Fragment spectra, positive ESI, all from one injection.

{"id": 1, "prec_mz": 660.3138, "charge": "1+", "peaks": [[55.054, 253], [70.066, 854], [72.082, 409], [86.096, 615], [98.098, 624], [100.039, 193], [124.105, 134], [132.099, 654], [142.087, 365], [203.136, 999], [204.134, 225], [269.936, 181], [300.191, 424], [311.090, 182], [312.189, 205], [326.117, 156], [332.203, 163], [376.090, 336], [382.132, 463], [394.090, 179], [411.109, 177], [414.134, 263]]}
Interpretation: By mass alone: 86.096 C5H12N+, 72.082 C4H10N+, 70.066 C4H8N+, 55.054 C4H7+. No confident formula. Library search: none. Eluted at 1472 s.

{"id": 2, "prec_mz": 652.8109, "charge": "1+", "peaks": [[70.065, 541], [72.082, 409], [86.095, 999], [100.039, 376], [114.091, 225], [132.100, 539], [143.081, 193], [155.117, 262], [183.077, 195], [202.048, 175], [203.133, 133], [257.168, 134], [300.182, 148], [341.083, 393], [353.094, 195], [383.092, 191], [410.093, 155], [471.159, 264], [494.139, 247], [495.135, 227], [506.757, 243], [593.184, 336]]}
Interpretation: By mass alone: 86.095 C5H12N+, 72.082 C4H10N+, 70.065 C4H8N+. No confident formula. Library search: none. Eluted at 1440 s.

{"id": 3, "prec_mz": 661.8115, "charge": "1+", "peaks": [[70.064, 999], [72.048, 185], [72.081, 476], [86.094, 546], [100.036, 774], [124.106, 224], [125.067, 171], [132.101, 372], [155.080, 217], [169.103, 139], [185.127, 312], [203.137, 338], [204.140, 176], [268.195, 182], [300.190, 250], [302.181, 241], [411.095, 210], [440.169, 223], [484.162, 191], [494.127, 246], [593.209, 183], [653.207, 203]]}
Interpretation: By mass alone: 72.081 C4H10N+, 70.064 C4H8N+. No confident formula. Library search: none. Eluted at 1446 s.

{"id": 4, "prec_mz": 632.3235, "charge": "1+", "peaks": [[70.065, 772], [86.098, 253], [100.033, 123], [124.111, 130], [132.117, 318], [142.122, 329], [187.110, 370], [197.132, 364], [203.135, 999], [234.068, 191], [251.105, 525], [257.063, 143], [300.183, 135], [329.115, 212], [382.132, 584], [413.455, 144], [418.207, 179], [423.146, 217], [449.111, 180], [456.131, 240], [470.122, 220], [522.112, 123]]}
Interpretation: By mass alone: 86.098 C5H12N+, 70.065 C4H8N+. No confident formula. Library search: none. Eluted at 1433 s.

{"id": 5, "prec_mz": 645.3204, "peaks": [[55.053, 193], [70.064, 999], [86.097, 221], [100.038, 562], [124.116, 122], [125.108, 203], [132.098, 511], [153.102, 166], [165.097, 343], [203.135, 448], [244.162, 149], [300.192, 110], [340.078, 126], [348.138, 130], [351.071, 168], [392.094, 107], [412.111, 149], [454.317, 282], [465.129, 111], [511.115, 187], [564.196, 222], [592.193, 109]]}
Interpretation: By mass alone: 125.108 C7H13N2+, 86.097 C5H12N+, 70.064 C4H8N+, 55.053 C4H7+. No confident formula. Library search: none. Eluted at 1446 s.

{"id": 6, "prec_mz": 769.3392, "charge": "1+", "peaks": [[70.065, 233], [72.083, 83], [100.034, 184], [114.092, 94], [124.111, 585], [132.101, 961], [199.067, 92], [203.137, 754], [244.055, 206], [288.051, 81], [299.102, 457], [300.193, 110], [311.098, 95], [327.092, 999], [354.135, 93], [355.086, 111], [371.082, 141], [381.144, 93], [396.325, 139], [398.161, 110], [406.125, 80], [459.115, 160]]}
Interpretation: By mass alone: 70.065 C4H8N+. No confident formula. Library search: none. Eluted at 1425 s.

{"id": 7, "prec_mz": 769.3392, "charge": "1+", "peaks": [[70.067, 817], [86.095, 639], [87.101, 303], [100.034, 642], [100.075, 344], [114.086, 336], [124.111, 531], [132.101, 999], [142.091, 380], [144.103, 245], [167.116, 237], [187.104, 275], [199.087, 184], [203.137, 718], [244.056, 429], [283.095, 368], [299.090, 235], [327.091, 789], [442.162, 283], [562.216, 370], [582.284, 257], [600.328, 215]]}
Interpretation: By mass alone: 86.095 C5H12N+, 70.067 C4H8N+. No confident formula. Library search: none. Eluted at 1423 s.

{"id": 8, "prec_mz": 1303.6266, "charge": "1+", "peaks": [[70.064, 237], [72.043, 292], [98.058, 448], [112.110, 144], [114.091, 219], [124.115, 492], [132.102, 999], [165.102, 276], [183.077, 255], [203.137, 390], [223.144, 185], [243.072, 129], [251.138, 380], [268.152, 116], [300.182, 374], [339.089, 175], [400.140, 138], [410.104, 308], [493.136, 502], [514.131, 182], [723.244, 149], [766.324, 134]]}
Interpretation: By mass alone: 112.110 C7H14N+, 72.043 C3H6NO+, 70.064 C4H8N+. No confident formula. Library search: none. Eluted at 1470 s.

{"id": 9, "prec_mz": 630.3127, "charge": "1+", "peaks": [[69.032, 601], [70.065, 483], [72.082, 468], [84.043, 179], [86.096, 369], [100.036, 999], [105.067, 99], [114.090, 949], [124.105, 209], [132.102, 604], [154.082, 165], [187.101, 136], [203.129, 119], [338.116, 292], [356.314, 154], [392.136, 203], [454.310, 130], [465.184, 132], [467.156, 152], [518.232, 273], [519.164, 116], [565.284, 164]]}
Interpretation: By mass alone: 86.096 C5H12N+, 72.082 C4H10N+, 70.065 C4H8N+. No confident formula. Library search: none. Eluted at 1447 s.

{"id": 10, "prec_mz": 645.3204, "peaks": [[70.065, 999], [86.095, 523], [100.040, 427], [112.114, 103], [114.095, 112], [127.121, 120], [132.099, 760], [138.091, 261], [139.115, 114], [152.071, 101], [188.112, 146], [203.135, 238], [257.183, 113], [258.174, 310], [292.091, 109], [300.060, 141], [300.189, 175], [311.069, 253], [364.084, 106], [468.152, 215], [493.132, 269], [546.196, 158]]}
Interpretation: By mass alone: 127.121 C7H15N2+, 86.095 C5H12N+, 70.065 C4H8N+. No confident formula. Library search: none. Eluted at 1432 s.

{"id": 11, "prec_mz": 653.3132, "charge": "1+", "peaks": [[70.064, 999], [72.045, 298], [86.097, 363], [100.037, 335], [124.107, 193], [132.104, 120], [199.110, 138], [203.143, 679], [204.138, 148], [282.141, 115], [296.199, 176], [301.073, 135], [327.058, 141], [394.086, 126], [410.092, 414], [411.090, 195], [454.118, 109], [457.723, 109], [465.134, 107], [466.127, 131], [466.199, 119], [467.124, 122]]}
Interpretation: By mass alone: 86.097 C5H12N+, 72.045 C3H6NO+, 70.064 C4H8N+. No confident formula. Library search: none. Eluted at 1460 s.

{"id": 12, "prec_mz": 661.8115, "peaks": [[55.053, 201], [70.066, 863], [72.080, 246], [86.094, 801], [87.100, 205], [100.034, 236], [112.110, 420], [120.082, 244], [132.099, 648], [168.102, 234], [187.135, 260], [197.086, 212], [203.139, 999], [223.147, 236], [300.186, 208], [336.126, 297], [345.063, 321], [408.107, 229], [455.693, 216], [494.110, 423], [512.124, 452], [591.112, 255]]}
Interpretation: By mass alone: 72.080 C4H10N+, 70.066 C4H8N+, 55.053 C4H7+. No confident formula. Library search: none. Eluted at 1448 s.

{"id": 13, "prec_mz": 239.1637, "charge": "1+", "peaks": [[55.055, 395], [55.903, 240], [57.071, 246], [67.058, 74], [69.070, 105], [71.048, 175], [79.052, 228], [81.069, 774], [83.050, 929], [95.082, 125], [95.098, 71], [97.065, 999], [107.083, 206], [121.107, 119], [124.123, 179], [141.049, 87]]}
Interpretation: Ion formula probably C14H23O3+. Estimated probability 0.88. Eluted at 1475 s.
Possible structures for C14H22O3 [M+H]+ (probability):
Saccharomonopyrone C, CCCCCCCc1oc(=O)c(C)c(O)c1C (17%)
VLP R, COc1cc(CCCCC(C)C)oc(=O)c1C (14%)
rumphellolide I, CC1(C)CC2C3CCC(O)C(C)(O3)C(=O)CC21 (11%)
Saccharomonopyrone B, Cc1c(CCCCC(C)C)oc(=O)c(C)c1O (8%)
not listed (50%)
Assigned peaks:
55.055: C4H7+ loss of C10H16O3
57.071: C4H9+ loss of C10H14O3
69.070: C5H9+ loss of C9H14O3
71.048: C4H7O+ loss of C10H16O2
81.069: C6H9+ loss of C8H14O3
83.050: C5H7O+ loss of C9H16O2
97.065: C6H9O+ loss of C8H14O2

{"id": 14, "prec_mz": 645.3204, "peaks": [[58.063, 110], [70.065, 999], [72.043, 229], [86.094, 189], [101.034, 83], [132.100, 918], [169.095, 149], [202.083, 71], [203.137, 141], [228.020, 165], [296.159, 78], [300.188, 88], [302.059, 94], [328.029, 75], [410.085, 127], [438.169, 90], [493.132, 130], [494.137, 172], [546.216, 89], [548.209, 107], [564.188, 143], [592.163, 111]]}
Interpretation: By mass alone: 72.043 C3H6NO+, 70.065 C4H8N+, 58.063 C3H8N+. No confident formula. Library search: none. Eluted at 1431 s.

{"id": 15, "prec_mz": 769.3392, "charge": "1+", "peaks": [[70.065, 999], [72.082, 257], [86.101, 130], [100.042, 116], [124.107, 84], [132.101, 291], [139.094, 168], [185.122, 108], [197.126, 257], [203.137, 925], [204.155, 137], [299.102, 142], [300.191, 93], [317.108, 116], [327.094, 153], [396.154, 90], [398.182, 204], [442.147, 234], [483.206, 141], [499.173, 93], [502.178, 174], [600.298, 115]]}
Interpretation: By mass alone: 72.082 C4H10N+, 70.065 C4H8N+. No confident formula. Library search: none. Eluted at 1451 s.

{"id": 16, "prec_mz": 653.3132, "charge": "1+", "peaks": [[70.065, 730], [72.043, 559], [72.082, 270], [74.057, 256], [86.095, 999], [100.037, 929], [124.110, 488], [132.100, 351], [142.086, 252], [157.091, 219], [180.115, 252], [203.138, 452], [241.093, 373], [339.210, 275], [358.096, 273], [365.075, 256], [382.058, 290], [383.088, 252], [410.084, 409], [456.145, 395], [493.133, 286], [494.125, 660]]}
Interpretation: By mass alone: 86.095 C5H12N+, 72.082 C4H10N+, 72.043 C3H6NO+, 70.065 C4H8N+. No confident formula. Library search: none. Eluted at 1434 s.

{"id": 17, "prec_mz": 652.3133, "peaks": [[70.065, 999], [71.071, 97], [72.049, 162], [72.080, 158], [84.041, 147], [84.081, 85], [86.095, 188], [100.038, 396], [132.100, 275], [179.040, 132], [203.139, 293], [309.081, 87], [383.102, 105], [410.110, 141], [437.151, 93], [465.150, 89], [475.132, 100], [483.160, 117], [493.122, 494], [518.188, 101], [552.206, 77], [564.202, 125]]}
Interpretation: By mass alone: 86.095 C5H12N+, 84.081 C5H10N+, 72.080 C4H10N+, 70.065 C4H8N+. No confident formula. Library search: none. Eluted at 1484 s.

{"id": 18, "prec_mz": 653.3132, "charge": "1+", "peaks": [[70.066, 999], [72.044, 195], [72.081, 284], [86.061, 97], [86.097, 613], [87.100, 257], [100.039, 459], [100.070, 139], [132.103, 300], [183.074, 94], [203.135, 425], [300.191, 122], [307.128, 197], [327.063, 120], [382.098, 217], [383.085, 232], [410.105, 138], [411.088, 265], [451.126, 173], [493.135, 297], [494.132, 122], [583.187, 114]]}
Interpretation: By mass alone: 86.097 C5H12N+, 86.061 C4H8NO+, 72.081 C4H10N+, 72.044 C3H6NO+, 70.066 C4H8N+. No confident formula. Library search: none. Eluted at 1448 s.

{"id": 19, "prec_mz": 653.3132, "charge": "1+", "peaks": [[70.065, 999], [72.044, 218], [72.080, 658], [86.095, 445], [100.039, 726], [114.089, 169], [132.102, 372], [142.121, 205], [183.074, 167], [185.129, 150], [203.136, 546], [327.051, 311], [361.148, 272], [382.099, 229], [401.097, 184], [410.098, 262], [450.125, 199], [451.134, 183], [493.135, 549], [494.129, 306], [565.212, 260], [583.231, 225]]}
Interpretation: By mass alone: 86.095 C5H12N+, 72.080 C4H10N+, 72.044 C3H6NO+, 70.065 C4H8N+. No confident formula. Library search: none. Eluted at 1471 s.

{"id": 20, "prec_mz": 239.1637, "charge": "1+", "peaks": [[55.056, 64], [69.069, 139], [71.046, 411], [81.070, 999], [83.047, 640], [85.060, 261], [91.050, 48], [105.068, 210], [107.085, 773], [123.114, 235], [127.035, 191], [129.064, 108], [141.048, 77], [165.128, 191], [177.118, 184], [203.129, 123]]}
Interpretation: Ion formula probably C14H23O3+. A better scan would help confirm this. Estimated probability 0.86. Eluted at 1464 s.
Possible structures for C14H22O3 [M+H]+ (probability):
Saccharomonopyrone C, CCCCCCCc1oc(=O)c(C)c(O)c1C (14%)
VLP R, COc1cc(CCCCC(C)C)oc(=O)c1C (11%)
rumphellolide I, CC1(C)CC2C3CCC(O)C(C)(O3)C(=O)CC21 (9%)
Saccharomonopyrone B, Cc1c(CCCCC(C)C)oc(=O)c(C)c1O (7%)
not listed (59%)
Assigned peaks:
55.056: C4H7+ loss of C10H16O3
69.069: C5H9+ loss of C9H14O3
81.070: C6H9+ loss of C8H14O3
83.047: C5H7O+ loss of C9H16O2
105.068: C8H9+ loss of C6H14O3
107.085: C8H11+ loss of C6H12O3
165.128: C11H17O+ loss of C3H6O2

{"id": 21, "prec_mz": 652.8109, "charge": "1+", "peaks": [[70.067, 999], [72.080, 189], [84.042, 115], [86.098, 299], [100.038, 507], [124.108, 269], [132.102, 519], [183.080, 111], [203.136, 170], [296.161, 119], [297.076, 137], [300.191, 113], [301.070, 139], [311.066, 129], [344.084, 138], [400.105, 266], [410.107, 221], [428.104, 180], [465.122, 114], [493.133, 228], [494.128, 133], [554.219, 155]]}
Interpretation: By mass alone: 86.098 C5H12N+, 72.080 C4H10N+. No confident formula. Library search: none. Eluted at 1462 s.

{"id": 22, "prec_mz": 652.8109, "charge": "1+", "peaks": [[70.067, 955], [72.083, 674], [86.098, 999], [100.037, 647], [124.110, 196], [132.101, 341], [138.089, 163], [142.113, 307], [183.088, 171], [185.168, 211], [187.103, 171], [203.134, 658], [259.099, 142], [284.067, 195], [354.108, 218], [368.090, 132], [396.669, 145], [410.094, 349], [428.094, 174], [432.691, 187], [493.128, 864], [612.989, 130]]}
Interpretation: By mass alone: 86.098 C5H12N+, 70.067 C4H8N+. No confident formula. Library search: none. Eluted at 1451 s.

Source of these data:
Organism: Nocardia sp.
Mass spectrometer: 6530A Q-TOF LC/MS
Sample: latitude and longitude as deposited: 26.59 N, 102.03 W; strain: CC216A
Title: Mexican Actinobacterial Isolates
